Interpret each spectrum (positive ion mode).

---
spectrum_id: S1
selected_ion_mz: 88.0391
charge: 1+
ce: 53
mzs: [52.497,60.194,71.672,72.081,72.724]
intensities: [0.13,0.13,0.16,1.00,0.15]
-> Tentative composition C3H6NO2+. A better scan would help confirm this. Some main peaks are unassigned, so the spectrum may be mixed. Observed at 4.8 min.

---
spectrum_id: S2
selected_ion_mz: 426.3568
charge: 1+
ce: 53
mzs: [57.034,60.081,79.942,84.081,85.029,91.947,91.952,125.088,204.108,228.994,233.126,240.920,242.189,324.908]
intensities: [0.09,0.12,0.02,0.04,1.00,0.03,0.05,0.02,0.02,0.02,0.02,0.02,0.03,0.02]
ann: ["C3H5O+","C3H10N+",null,null,"C4H5O2+",null,null,null,null,null,null,null,null,null]
-> Likely the lipid CAR 18:1 (C25H48NO4, [M]+). Estimated probability 0.84. Observed at 5.7 min.

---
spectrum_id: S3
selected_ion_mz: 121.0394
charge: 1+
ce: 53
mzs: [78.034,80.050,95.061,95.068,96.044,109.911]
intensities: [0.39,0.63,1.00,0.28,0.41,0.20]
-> Composition C6H5N2O+; not identified further. Some main peaks are unassigned, so the spectrum may be mixed. Observed at 4.8 min.

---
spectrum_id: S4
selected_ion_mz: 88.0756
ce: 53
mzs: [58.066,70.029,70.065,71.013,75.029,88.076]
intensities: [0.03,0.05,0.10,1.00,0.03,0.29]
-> Likely formula C4H9NO ([M+H]+, ion C4H10NO+). Some main peaks are unassigned, so the spectrum may be mixed. The spectrum may be mixed. Observed at 5.4 min.

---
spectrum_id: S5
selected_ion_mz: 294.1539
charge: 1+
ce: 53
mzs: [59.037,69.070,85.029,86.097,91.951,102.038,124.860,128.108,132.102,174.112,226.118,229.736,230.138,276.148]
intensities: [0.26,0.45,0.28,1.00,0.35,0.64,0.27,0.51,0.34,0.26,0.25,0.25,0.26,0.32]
ann: [null,"C5H9+","C4H5O2+","C5H12N+",null,null,null,"C7H14NO+","C6H14NO2+","C8H16NO3+",null,null,null,null]
-> Likely formula C12H23NO7 ([M+H]+, ion C12H24NO7+). Estimated probability 0.79. Observed at 5.5 min.

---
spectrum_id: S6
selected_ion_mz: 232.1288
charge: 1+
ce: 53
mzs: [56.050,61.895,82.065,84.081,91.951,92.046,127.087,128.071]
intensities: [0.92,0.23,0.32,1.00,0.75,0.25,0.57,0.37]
ann: ["C3H6N+",null,"C5H8N+","C5H10N+",null,null,"C6H11N2O+","C6H10NO2+"]
-> Likely formula C9H17N3O4 ([M+H]+, ion C9H18N3O4+). Class: Carboxylic acids and derivatives. Estimated probability 0.86. Observed at 5.4 min.
Structure candidates, most likely first: N-acetylhomocitrulline, CC(=O)NC(CCCCNC(N)=O)C(=O)O as [M+H]+ 0.35; N6-[(2-Propynyloxy)carbonyl]-lysine, C#COC(=O)NCCCCC(N)C(=O)O as [M+NH4]+ 0.03; something else 0.62

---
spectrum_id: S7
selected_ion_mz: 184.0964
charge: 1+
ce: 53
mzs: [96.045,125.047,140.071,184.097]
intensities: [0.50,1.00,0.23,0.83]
ann: ["C5H6NO+ loss of C4H8O2","C6H7NO2+•","C7H10NO2+ loss of C2H4O","C9H14NO3+ (precursor)"]
-> Likely formula C9H13NO3 ([M+H]+, ion C9H14NO3+). Estimated probability 0.84. Observed at 4.8 min.
Structure candidates for C9H13NO3 [M+H]+, most likely first: 4(1H)-Pyridinone, 2-ethyl-3-hydroxy-1-(2-hydroxyethyl)-, CCc1c(O)c(=O)ccn1CCO 0.18; something else 0.82

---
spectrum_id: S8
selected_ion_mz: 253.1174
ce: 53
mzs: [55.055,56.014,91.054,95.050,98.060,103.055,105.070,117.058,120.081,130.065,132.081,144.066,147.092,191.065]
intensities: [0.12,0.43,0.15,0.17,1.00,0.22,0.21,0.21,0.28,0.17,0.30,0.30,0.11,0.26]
ann: ["C4H7+","C2H2NO+","C7H7+","C6H7O+","C5H8NO+","C8H7+","C8H9+","C8H7N+•","C8H10N+","C9H8N+","C9H10N+","C6H10NO3+","C9H11N2+",null]
-> Tentative composition C12H17N2O4+. Estimated probability 0.87. The spectrum may be mixed. Observed at 5.3 min.

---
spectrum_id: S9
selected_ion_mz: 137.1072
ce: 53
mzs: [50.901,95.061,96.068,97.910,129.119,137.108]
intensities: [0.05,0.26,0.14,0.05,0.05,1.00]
ann: [null,"C5H7N2+ loss of C3H6",null,null,null,"C8H13N2+ (precursor)"]
-> Likely formula C8H12N2 ([M+H]+, ion C8H13N2+). Estimated probability 0.72. Observed at 5.2 min.

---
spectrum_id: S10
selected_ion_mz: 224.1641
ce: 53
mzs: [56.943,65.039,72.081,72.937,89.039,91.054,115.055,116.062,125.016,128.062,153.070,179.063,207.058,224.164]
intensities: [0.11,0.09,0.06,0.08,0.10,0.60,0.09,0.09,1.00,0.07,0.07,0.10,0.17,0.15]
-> Tentative composition C13H22NO2+. Some main peaks are unassigned, so the spectrum may be mixed. The spectrum may be mixed. Observed at 5.7 min.

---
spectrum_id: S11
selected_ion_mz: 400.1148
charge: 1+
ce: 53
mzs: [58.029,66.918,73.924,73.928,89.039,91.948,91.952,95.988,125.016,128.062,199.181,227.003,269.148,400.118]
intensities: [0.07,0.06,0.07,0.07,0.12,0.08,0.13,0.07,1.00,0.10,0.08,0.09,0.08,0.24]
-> Formula: undetermined. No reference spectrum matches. Observed at 5.4 min.

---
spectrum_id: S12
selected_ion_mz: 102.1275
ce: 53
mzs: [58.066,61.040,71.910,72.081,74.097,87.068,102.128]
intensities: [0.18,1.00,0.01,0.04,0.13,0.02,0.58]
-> Likely formula C6H15N ([M+H]+, ion C6H16N+). Some main peaks are unassigned, so the spectrum may be mixed. The spectrum may be mixed. Observed at 5.9 min.

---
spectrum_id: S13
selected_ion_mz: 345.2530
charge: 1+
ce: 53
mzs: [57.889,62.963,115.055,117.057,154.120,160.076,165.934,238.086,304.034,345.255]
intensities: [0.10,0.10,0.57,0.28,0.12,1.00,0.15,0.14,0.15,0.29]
ann: [null,null,"C9H7+","C8H7N+•",null,"C10H10NO+",null,null,null,"C21H33N2O2+ (precursor)"]
-> Likely formula C21H32N2O2 ([M+H]+, ion C21H33N2O2+). Estimated probability 0.72. Observed at 5.2 min.
Structure candidates for C21H32N2O2 [M+H]+, most likely first: N-[2-(5-hydroxy-1H-indol-3-yl)ethyl]undecanamide, CCCCCCCCCCC(=O)NCCc1c[nH]c2ccc(O)cc12 0.43; something else 0.57

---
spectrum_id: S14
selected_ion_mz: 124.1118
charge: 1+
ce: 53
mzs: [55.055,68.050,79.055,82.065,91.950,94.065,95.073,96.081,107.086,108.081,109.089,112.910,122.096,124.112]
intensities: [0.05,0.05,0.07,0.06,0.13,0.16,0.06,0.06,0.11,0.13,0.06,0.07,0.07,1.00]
ann: ["C4H7+ loss of C4H7N","C4H6N+ loss of C4H8","C6H7+ loss of C2H7N","C5H8N+ loss of C3H6",null,"C6H8N+ loss of C2H6",null,"C6H10N+ loss of C2H4","C8H11+ loss of NH3","C7H10N+ loss of CH4",null,null,null,"C8H14N+ (precursor)"]
-> Likely formula C8H13N ([M+H]+, ion C8H14N+). Estimated probability 0.70. Observed at 5.3 min.

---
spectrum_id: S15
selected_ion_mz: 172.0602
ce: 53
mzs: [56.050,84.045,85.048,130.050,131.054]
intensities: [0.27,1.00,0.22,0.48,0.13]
ann: ["C3H6N+","C4H6NO+ loss of C3H4O3",null,"C5H8NO3+ loss of C2H2O",null]
-> Likely formula C7H9NO4 ([M+H]+, ion C7H10NO4+). Class: Carboxylic acids and derivatives. Estimated probability 0.79. Observed at 5.2 min.
Structure candidates for C7H9NO4 [M+H]+, most likely first: 1-acetyl-5-oxopyrrolidine-2-carboxylic acid, CC(=O)N1C(=O)CCC1C(=O)O 0.14; acetyl 5-oxopyrrolidine-2-carboxylate, CC(=O)OC(=O)C1CCC(=O)N1 0.04; something else 0.82

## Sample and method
Source: Rattus norvegicus
Acquired on: Thermo Q Exactive Orbitrap
Study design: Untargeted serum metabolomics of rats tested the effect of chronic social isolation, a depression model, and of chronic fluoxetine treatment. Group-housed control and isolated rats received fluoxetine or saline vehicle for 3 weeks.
Material: serum
Time: 3 weeks treatment
Treatment: vehicle (saline)
Health: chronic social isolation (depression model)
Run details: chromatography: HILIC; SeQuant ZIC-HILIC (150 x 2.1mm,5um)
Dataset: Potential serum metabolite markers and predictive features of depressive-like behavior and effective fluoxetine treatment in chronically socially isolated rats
